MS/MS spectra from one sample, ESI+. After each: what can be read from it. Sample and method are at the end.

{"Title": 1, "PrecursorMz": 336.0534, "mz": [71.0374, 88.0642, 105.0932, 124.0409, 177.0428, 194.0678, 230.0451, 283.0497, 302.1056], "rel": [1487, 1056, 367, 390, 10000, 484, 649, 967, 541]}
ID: Likely metal adduct ion. Estimated probability 0.55. Eluted at 22 s.

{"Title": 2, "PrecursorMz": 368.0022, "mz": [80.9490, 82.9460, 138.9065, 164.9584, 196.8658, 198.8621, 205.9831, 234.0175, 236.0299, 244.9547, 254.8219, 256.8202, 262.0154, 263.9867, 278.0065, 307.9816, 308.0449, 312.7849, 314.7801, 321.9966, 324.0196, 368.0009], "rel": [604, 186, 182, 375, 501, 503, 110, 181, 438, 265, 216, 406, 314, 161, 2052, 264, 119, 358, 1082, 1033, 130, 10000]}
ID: Likely inorganic or metal-containing ion. Estimated probability 0.80. Eluted at 22 s.

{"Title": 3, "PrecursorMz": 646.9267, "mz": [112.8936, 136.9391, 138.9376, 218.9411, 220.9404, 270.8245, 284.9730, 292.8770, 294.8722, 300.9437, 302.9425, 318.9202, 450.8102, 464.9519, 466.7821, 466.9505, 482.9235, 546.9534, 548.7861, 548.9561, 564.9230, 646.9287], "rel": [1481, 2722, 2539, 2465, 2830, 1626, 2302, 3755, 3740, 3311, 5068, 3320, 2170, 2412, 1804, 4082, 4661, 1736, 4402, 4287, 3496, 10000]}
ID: Likely inorganic or metal-containing ion. Estimated probability 0.80. Eluted at 24 s.

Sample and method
Study design: Lipidomics of retinal exudates in Coats disease, comparing subretinal fluid and cyst/blood-derived material with plasma from patients and a control. Pooled plasma, lipid standards and experiment pools serve as quality and reference samples.
Run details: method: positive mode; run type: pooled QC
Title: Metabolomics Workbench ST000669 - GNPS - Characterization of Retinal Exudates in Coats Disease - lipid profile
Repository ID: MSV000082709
